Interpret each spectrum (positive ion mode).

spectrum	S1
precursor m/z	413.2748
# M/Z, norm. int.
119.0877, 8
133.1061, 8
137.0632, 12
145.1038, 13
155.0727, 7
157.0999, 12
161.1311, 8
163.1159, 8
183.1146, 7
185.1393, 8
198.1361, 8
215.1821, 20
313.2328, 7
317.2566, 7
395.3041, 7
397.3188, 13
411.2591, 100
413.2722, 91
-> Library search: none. No formula scored well. tR 8.0 min.

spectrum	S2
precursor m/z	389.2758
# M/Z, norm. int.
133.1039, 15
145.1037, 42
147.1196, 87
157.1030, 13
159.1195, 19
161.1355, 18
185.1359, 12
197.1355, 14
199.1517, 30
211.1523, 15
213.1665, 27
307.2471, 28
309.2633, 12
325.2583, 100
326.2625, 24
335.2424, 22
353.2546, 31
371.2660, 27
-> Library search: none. No formula scored well. Precursor loses H2O to 371.2660, 2 H2O to 353.2546, 3 H2O to 335.2424, CH2O2 + H2O to 325.2583. tR 8.0 min.

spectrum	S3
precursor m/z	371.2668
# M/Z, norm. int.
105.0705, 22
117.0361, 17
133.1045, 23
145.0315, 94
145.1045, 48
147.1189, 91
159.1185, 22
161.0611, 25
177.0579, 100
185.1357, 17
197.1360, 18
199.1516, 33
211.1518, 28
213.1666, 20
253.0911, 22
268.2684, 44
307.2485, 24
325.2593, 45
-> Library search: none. No formula scored well. Precursor loses CH2O2 to 325.2593, CH2O2 + H2O to 307.2485. Small ions: 105.0705 C8H9+. tR 8.0 min.

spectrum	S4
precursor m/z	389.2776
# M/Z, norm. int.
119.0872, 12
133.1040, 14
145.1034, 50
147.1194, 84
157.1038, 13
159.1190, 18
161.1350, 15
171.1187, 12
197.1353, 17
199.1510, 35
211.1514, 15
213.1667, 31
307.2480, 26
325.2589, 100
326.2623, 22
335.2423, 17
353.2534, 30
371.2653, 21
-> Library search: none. No formula scored well. Precursor loses H2O to 371.2653, CH2O2 + H2O to 325.2589. tR 8.0 min.

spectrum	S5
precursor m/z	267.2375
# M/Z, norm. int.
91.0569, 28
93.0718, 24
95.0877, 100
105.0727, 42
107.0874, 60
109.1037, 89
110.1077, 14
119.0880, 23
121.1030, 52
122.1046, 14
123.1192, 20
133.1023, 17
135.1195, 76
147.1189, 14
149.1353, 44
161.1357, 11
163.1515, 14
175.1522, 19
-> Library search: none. No formula scored well. tR 8.1 min.

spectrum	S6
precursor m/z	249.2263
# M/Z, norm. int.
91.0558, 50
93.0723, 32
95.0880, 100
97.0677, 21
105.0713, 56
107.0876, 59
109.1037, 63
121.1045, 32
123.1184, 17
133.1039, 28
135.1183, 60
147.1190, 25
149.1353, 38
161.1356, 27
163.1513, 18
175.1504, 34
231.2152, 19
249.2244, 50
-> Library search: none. No formula scored well. Precursor loses H2O to 231.2152. tR 8.1 min.

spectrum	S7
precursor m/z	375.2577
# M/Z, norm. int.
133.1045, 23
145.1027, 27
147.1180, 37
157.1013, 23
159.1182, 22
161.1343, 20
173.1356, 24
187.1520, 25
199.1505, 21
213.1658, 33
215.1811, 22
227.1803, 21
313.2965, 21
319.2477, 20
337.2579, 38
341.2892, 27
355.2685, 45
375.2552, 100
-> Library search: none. No formula scored well. Small ions: 157.1013 C12H13+. tR 8.1 min.

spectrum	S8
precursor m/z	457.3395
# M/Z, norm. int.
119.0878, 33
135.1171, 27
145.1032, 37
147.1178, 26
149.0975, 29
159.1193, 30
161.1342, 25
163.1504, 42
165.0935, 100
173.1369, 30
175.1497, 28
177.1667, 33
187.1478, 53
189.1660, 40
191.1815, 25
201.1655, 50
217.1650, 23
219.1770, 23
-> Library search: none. No formula scored well. Small ions: 135.1171 C10H15+. tR 8.2 min.

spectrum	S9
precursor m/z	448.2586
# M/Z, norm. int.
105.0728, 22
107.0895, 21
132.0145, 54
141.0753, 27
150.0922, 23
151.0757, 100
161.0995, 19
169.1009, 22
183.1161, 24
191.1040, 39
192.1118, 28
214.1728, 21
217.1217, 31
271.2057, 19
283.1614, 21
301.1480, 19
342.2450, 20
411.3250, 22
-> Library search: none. No formula scored well. Small ions: 169.1009 C13H13+, 150.0922 C9H12NO+. tR 8.4 min.

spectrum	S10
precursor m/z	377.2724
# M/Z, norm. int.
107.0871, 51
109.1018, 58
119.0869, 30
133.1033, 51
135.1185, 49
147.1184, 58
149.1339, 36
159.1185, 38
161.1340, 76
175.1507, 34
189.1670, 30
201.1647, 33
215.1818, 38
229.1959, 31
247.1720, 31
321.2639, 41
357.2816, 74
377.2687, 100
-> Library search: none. No formula scored well. Small ions: 109.1018 C8H13+. tR 8.4 min.

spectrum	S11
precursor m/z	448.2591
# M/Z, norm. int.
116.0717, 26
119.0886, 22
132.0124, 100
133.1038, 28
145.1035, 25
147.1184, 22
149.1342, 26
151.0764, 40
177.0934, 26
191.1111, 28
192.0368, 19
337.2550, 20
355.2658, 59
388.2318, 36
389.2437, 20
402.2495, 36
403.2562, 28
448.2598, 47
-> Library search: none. No formula scored well. tR 8.5 min.

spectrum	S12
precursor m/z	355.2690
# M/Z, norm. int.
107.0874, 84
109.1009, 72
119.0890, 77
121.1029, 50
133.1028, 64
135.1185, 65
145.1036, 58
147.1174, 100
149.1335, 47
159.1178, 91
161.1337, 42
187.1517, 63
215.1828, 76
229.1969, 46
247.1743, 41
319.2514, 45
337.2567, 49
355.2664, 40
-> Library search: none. No formula scored well. Precursor loses H2O to 337.2567. Small ions: 147.1174 C11H15+, 109.1009 C8H13+. tR 8.5 min.

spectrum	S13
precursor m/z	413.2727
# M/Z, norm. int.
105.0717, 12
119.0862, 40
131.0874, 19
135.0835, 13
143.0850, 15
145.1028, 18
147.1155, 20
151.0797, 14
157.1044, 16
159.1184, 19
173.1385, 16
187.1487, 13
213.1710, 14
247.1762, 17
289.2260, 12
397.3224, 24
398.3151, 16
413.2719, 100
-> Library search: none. No formula scored well. Small ions: 143.0850 C11H11+, 119.0862 C9H11+. tR 8.5 min.

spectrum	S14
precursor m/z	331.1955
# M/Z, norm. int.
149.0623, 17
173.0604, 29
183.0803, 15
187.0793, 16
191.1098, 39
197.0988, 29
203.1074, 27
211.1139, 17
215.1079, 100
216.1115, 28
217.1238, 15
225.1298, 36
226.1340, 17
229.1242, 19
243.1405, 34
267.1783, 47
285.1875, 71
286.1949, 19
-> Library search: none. Tentative formulas, best first: C17H31O4S+ 0.09. Precursor loses CH2O2 + H2O to 267.1783. tR 8.6 min.

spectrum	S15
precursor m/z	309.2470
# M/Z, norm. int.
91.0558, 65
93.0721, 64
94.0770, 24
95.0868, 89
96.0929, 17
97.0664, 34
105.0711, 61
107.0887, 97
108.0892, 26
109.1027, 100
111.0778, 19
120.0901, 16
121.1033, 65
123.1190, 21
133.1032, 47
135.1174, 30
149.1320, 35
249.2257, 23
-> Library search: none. No formula scored well. Precursor loses C2H4O2 to 249.2257. tR 8.9 min.

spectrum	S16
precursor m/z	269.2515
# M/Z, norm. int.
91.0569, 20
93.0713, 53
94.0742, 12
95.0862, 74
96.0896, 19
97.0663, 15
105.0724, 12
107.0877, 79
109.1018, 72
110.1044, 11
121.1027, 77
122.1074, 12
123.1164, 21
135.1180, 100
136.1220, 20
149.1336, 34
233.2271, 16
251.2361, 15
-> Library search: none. No formula scored well. tR 9.1 min.

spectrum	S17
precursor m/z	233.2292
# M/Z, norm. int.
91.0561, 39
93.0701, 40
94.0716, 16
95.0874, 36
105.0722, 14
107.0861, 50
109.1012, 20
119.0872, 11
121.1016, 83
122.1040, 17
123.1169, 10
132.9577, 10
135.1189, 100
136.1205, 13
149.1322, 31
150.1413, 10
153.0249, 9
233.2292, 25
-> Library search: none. No formula scored well. tR 9.1 min.

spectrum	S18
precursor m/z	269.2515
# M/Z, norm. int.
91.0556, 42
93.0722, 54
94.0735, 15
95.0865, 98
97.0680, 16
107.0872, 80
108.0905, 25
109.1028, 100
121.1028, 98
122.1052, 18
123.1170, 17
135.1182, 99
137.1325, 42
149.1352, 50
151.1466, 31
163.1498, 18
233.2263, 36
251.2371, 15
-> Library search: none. No formula scored well. tR 9.1 min.

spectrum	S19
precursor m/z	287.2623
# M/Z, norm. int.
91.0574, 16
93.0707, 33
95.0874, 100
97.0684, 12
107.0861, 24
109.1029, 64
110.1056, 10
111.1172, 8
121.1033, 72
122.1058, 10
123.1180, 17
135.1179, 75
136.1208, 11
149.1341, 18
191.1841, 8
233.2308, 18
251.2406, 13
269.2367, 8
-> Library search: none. No formula scored well. Precursor loses 2 H2O to 251.2406, 3 H2O to 233.2308. tR 9.1 min.

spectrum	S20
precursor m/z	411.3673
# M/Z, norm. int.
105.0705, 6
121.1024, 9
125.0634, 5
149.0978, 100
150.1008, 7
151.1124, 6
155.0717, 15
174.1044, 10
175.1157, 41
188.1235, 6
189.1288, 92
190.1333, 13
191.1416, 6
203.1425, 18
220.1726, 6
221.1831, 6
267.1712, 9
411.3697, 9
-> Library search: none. No formula scored well. Small ions: 151.1124 C10H15O+, 105.0705 C8H9+. tR 9.2 min.

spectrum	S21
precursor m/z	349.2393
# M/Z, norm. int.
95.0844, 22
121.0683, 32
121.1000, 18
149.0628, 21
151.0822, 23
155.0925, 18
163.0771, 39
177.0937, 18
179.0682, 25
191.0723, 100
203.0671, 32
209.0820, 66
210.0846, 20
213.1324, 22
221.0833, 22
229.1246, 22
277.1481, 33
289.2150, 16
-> Ion formula C21H33O4+; adduct and structure open. A better scan would help confirm this. Some main peaks are unassigned, so the spectrum may be mixed. tR 9.3 min.

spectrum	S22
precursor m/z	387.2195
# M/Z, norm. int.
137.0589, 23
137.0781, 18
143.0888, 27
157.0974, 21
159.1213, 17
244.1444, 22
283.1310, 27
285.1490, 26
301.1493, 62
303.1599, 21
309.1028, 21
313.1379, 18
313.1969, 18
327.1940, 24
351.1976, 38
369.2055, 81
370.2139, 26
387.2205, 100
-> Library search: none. No formula scored well. Precursor loses 2 H2O to 351.1976. tR 9.3 min.

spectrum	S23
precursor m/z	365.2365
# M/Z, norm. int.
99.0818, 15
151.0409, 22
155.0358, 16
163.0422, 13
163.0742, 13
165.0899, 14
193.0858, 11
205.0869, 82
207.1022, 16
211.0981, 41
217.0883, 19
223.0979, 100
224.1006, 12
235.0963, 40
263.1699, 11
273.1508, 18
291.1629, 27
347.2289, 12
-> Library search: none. No formula scored well. tR 9.3 min.

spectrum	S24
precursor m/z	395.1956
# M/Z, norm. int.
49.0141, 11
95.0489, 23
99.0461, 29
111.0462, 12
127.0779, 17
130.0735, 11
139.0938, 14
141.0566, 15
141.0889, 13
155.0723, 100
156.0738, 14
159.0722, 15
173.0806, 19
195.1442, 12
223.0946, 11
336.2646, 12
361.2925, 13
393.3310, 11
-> Ion formula probably C23H27N2O4+. A better scan would help confirm this. tR 9.3 min.

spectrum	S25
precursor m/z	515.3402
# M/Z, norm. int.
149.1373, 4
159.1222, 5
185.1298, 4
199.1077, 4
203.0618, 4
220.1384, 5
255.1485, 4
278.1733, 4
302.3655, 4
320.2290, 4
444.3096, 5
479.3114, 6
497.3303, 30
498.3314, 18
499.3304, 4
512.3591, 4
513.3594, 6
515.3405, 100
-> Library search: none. No formula scored well. Precursor loses H2O to 497.3303. tR 9.4 min.

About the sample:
Listed for the study as a whole: Homo sapiens, Rattus norvegicus
Mass spectrometer: maXis
Preparation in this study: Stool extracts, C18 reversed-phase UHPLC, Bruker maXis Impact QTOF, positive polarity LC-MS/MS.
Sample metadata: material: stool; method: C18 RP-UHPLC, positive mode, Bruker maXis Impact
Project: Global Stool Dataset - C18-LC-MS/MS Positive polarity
